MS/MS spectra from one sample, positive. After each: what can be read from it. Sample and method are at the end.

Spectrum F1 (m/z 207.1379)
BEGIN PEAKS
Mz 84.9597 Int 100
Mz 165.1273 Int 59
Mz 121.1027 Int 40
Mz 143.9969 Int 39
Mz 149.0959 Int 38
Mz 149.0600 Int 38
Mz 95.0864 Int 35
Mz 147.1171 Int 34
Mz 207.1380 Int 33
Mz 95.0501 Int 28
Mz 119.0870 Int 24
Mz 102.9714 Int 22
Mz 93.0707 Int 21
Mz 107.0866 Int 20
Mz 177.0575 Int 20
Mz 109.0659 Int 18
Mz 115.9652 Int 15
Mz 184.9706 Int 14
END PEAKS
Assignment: C13H19O2+; most likely C13H18O2 as [M+H]+. No structure assigned. Eluted at 3.5 min.
Assigned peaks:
207.1380 = precursor
165.1273 = C11H17O+ loss of C2H2O
149.0959 = C10H13O+ loss of C3H6O
149.0600 = C9H9O2+ loss of C4H10
147.1171 = C11H15+ loss of C2H4O2
109.0659 = C7H9O+ loss of C6H10O
107.0866 = C8H11+
95.0864 = C7H11+
95.0501 = C6H7O+
93.0707 = C7H9+

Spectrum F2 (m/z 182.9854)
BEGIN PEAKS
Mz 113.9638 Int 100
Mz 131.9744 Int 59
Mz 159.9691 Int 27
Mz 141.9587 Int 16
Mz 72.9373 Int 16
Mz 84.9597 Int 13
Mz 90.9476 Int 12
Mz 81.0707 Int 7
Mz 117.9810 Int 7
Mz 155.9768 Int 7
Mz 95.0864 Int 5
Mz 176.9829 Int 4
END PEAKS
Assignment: Reads as inorganic or metal-containing ion. Eluted at 3.5 min.

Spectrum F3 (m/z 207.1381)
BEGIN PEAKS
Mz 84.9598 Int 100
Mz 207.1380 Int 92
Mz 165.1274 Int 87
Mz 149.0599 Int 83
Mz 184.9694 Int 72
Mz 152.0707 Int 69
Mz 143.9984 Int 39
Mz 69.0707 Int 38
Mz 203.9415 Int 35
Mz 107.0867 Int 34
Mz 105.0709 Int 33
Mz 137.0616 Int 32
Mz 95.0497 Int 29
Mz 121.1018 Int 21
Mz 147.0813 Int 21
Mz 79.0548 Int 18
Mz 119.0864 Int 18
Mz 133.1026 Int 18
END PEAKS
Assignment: Composition C13H19O2+; not identified further. Eluted at 3.1 min.
Assigned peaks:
207.1380 = precursor
165.1274 = C11H17O+ loss of C2H2O
149.0599 = C9H9O2+ loss of C4H10
147.0813 = C10H11O+ loss of C3H8O
121.1018 = C9H13+ loss of C4H6O2
119.0864 = C9H11+ loss of C4H8O2
107.0867 = C8H11+
105.0709 = C8H9+
95.0497 = C6H7O+
79.0548 = C6H7+
69.0707 = C5H9+

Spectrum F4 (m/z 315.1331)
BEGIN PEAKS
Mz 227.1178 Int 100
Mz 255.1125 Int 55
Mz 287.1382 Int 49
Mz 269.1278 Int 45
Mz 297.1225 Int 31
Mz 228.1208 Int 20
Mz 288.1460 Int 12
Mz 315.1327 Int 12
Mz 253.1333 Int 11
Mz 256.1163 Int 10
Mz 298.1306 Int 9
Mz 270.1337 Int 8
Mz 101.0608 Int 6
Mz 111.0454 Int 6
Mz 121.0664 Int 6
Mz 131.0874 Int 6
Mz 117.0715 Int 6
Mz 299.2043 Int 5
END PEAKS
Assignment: C17H19N2O4+; most likely C17H18N2O4 as [M+H]+. No structure assigned. Eluted at 3.4 min.
Assigned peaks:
315.1327 = precursor
297.1225 = C17H17N2O3+ loss of H2O
287.1382 = C16H19N2O3+ loss of CO
269.1278 = C16H17N2O2+ loss of CH2O2
255.1125 = C15H15N2O2+ loss of C2H4O2
253.1333 = C16H17N2O+ loss of CH2O3
227.1178 = C14H15N2O+ loss of C3H4O3
101.0608 = C5H9O2+
Structure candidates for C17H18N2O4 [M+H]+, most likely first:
27% C=CC1=C(C)C(=O)NC1=Cc1[nH]c(C=O)c(CCC(=O)O)c1C
6% C=CC1=C(C)C(=Cc2[nH]c(C=O)c(CCC(=O)O)c2C)NC1=O
67% something else

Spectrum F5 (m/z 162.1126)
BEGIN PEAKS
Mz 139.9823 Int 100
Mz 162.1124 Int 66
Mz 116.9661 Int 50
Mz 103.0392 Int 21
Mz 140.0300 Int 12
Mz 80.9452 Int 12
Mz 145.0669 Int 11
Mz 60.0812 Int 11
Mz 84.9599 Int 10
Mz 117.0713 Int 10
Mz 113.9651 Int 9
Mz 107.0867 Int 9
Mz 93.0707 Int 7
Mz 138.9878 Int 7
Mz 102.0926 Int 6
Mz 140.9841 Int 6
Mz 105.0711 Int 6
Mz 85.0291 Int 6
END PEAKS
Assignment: Composition C7H16NO3+; not identified further. Some main peaks are unassigned, so the spectrum may be mixed. Eluted at 3.5 min.

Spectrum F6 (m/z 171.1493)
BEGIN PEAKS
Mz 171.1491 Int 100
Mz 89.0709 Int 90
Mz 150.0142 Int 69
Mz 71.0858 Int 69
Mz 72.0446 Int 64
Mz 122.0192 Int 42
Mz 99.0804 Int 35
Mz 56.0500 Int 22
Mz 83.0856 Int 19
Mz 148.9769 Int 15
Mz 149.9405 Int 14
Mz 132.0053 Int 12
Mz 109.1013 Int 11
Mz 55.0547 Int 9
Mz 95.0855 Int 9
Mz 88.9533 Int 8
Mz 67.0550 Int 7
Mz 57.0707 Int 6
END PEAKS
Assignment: Tentatively 3-Cyclohexyl-1,1-dimethylurea, CN(C)C(=O)NC1CCCCC1 (C9H18N2O, [M+H]+). Eluted at 3.5 min.
Assigned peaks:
171.1491 = precursor
109.1013 = C8H13+ loss of CH6N2O
99.0804 = C6H11O+ loss of C3H8N2
95.0855 = C7H11+ loss of C2H8N2O
89.0709 = C3H9N2O+ loss of C6H10
83.0856 = C6H11+ loss of C3H8N2O
72.0446 = C3H6NO+ loss of C6H13N
71.0858 = C5H11+
67.0550 = C5H7+
57.0707 = C4H9+
56.0500 = C3H6N+
55.0547 = C4H7+
Structure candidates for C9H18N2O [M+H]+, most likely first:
59% 3-Cyclohexyl-1,1-dimethylurea, CN(C)C(=O)NC1CCCCC1
41% something else

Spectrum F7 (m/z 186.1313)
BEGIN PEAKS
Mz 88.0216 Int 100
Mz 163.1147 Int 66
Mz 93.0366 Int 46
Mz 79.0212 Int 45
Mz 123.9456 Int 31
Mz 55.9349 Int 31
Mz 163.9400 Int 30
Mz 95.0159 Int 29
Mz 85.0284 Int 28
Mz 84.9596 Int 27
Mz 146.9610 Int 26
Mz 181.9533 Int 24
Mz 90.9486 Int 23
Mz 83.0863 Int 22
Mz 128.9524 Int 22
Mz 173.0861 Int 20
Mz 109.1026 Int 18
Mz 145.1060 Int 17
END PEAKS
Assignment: Ion formula probably C10H20NS+. Some main peaks are unassigned, so the spectrum may be mixed. Eluted at 3.4 min.

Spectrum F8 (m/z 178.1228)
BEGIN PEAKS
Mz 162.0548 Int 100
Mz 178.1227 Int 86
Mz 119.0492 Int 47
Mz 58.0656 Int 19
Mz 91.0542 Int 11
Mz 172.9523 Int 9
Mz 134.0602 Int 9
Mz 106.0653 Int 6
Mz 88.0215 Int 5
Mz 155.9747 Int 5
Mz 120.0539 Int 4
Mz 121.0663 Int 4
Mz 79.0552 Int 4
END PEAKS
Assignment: Ion formula probably C11H16NO+. Eluted at 3.1 min.

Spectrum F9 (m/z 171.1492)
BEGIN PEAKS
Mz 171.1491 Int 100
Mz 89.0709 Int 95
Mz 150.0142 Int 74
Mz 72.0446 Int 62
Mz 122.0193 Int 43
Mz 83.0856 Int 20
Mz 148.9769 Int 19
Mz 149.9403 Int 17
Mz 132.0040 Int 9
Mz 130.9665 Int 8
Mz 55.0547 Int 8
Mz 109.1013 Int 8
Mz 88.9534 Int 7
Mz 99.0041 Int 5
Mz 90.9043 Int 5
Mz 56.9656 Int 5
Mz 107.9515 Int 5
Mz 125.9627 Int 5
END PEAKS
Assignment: Tentatively 3-Cyclohexyl-1,1-dimethylurea, CN(C)C(=O)NC1CCCCC1 (C9H18N2O, [M+H]+). Eluted at 3.1 min.
Assigned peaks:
171.1491 = precursor
109.1013 = C8H13+ loss of CH6N2O
89.0709 = C3H9N2O+ loss of C6H10
83.0856 = C6H11+ loss of C3H8N2O
72.0446 = C3H6NO+ loss of C6H13N
55.0547 = C4H7+
Structure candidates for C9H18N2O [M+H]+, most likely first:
61% 3-Cyclohexyl-1,1-dimethylurea, CN(C)C(=O)NC1CCCCC1
39% something else

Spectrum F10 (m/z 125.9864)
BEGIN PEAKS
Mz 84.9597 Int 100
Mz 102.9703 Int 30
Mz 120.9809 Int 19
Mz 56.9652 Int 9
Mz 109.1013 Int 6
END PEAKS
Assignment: Likely calcium adduct ion: CaC3H4NO2+. Eluted at 3.5 min.

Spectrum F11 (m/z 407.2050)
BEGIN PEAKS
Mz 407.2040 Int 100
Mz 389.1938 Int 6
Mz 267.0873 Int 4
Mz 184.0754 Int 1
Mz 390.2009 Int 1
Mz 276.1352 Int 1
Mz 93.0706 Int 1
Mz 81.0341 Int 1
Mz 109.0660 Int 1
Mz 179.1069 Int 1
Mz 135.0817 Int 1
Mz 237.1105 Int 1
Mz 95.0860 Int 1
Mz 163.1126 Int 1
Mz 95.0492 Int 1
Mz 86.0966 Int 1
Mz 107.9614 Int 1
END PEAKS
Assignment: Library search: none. No formula scored well. Precursor loses H2O to 389.1938. By mass alone: 163.1126 C11H15O+, 109.0660 C7H9O+, 95.0860 C7H11+, 93.0706 C7H9+, 86.0966 C5H12N+, 81.0341 C5H5O+. Eluted at 3.1 min.

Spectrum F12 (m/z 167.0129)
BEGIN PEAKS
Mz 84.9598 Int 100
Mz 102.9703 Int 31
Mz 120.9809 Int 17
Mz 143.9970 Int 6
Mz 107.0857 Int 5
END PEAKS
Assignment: Reads as inorganic or metal-containing ion. Eluted at 3.4 min.

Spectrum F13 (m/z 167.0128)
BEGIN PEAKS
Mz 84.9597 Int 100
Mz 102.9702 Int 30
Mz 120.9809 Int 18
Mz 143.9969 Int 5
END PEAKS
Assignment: Reads as inorganic or metal-containing ion. Eluted at 3.0 min.

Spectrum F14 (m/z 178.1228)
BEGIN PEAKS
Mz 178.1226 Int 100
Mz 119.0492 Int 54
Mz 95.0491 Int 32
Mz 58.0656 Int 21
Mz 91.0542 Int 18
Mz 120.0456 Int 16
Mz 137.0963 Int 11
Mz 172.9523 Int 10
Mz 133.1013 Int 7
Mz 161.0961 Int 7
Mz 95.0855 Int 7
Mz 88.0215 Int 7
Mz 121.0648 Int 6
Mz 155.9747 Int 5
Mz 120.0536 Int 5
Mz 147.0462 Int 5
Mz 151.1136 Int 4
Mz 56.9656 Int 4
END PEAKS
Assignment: C11H16NO+; most likely C11H15NO as [M+H]+. No structure assigned. Eluted at 3.4 min.
Assigned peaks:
178.1226 = precursor
161.0961 = C11H13O+ loss of NH3
137.0963 = C9H13O+ loss of C2H3N
133.1013 = C10H13+ loss of CH3NO
121.0648 = C8H9O+ loss of C3H7N
120.0456 = C7H6NO+ loss of C4H10
119.0492 = C8H7O+ loss of C3H9N
95.0855 = C7H11+ loss of C4H5NO
95.0491 = C6H7O+ loss of C5H9N
91.0542 = C7H7+ loss of C4H9NO
58.0656 = C3H8N+

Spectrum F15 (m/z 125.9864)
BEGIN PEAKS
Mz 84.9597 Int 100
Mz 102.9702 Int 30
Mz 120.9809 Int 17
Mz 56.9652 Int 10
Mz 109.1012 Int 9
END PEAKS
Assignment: Likely calcium adduct ion: CaC3H4NO2+. Eluted at 3.1 min.

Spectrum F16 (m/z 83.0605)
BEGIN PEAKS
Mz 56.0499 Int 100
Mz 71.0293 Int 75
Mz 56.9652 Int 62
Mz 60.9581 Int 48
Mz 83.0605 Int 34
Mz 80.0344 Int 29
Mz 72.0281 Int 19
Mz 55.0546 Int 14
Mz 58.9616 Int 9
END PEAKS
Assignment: Ion formula probably C4H7N2+. This spectrum alone may not be enough to confirm it. Some main peaks are unassigned, so the spectrum may be mixed. Eluted at 3.3 min.

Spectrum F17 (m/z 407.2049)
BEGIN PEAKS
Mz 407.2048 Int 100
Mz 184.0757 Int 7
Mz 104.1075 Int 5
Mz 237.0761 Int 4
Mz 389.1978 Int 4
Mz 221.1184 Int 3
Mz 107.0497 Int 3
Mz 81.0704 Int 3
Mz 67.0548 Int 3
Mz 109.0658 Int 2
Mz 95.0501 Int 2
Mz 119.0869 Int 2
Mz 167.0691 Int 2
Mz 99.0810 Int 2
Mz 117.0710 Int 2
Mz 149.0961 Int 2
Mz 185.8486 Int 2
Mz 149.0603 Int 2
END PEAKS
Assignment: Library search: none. No formula scored well. By mass alone: 117.0710 C9H9+, 109.0658 C7H9O+, 104.1075 C5H14NO+, 95.0501 C6H7O+, 81.0704 C6H9+, 67.0548 C5H7+. Commonly read as 104.1075 (choline), though other structures fit. Eluted at 3.5 min.

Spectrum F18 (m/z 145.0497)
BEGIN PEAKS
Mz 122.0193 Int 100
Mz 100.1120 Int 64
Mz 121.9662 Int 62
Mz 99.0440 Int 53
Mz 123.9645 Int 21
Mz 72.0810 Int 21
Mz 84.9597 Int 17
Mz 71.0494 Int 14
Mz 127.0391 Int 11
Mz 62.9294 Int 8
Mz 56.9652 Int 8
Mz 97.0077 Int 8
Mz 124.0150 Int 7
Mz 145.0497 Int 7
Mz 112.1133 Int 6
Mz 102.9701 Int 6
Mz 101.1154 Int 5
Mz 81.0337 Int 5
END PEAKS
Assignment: Composition C6H9O4+; not identified further. Some main peaks are unassigned, so the spectrum may be mixed. Eluted at 3.3 min.

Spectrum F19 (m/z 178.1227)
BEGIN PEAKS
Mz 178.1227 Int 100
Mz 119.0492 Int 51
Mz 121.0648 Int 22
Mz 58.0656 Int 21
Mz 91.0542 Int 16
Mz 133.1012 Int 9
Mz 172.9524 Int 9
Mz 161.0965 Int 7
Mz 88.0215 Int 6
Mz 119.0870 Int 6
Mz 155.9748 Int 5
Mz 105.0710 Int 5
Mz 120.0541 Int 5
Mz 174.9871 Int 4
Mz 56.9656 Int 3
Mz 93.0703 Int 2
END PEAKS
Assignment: C11H16NO+; most likely C11H15NO as [M+H]+. No structure assigned. Eluted at 3.2 min.
Assigned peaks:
178.1227 = precursor
161.0965 = C11H13O+ loss of NH3
133.1012 = C10H13+ loss of CH3NO
121.0648 = C8H9O+ loss of C3H7N
119.0492 = C8H7O+ loss of C3H9N
105.0710 = C8H9+ loss of C3H7NO
93.0703 = C7H9+ loss of C4H7NO
91.0542 = C7H7+ loss of C4H9NO
58.0656 = C3H8N+

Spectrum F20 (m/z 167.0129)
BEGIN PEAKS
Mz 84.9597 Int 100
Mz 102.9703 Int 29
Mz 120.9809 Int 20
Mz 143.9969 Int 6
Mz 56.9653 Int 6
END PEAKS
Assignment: Reads as inorganic or metal-containing ion. Eluted at 3.2 min.

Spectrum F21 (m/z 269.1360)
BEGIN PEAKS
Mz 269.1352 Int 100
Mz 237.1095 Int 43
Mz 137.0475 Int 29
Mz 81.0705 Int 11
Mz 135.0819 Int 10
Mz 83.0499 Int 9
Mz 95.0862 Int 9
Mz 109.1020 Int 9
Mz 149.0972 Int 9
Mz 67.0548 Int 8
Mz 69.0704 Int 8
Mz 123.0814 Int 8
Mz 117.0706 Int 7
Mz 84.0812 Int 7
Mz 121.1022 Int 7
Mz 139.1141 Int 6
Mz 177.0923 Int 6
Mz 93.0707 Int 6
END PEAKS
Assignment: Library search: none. No formula scored well. Precursor loses CH4O to 237.1095. By mass alone: 117.0706 C9H9+, 109.1020 C8H13+, 95.0862 C7H11+, 93.0707 C7H9+, 84.0812 C5H10N+, 83.0499 C5H7O+, 81.0705 C6H9+, 69.0704 C5H9+, 67.0548 C5H7+. Commonly read as 84.0812 (lysine or pipecolate immonium), though other structures fit. Eluted at 3.1 min.

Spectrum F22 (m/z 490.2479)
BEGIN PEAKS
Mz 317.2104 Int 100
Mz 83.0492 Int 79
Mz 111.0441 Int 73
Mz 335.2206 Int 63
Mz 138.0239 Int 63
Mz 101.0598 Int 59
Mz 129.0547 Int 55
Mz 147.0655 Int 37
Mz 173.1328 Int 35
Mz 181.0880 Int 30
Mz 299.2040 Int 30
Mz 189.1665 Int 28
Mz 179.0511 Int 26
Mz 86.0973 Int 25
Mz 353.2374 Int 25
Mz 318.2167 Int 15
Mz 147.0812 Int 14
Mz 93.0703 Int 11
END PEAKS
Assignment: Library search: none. No formula scored well. By mass alone: 173.1328 C13H17+, 93.0703 C7H9+, 86.0973 C5H12N+. Commonly read as 86.0973 (leucine or isoleucine immonium), though other structures fit. Eluted at 3.1 min.

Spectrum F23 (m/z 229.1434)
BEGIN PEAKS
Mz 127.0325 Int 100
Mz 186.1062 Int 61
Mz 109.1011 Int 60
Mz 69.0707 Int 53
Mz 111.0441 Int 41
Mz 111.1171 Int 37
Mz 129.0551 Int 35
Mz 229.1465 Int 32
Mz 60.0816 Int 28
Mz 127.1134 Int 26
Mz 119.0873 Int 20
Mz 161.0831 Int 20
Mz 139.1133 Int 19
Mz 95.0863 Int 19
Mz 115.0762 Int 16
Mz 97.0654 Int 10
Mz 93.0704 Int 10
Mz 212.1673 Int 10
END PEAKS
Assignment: Ion formula probably C12H21O4+. Eluted at 3.5 min.

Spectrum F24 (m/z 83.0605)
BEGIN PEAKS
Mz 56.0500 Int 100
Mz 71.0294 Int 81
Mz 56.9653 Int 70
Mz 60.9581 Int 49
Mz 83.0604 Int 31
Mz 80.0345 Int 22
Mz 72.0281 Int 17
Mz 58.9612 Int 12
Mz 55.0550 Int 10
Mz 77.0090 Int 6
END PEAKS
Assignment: Ion formula probably C4H7N2+. This spectrum alone may not be enough to confirm it. Some main peaks are unassigned, so the spectrum may be mixed. Eluted at 3.5 min.

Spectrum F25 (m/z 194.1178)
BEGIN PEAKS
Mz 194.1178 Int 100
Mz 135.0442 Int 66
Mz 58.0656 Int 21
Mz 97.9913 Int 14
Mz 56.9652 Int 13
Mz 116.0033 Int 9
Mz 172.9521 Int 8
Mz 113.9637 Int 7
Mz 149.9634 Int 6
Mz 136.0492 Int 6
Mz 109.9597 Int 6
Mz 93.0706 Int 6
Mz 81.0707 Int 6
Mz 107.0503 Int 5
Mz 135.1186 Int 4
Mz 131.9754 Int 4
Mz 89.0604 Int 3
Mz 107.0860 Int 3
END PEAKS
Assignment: C11H16NO2+; most likely C11H15NO2 as [M+H]+. No structure assigned. Eluted at 3.1 min.
Assigned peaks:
194.1178 = precursor
135.0442 = C8H7O2+ loss of C3H9N
107.0860 = C8H11+ loss of C3H5NO2
107.0503 = C7H7O+ loss of C4H9NO
93.0706 = C7H9+
81.0707 = C6H9+
58.0656 = C3H8N+

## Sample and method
Species: Mus musculus
Instrument: Q-Exactive
Preparation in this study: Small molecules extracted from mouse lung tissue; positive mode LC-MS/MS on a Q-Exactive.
Treatment: air control
Method: positive mode LC-MS/MS, Q-Exactive
Material: lung tissue
Latitude and longitude as deposited: 32.84 N, 117.26 W
Time: 6 weeks
Genotype: LDLR knockout
Medium: high-fat diet
Setting: On counter
Study: Mouse Lung Tissue Extract
Tags: Mouse, Lung
Accession: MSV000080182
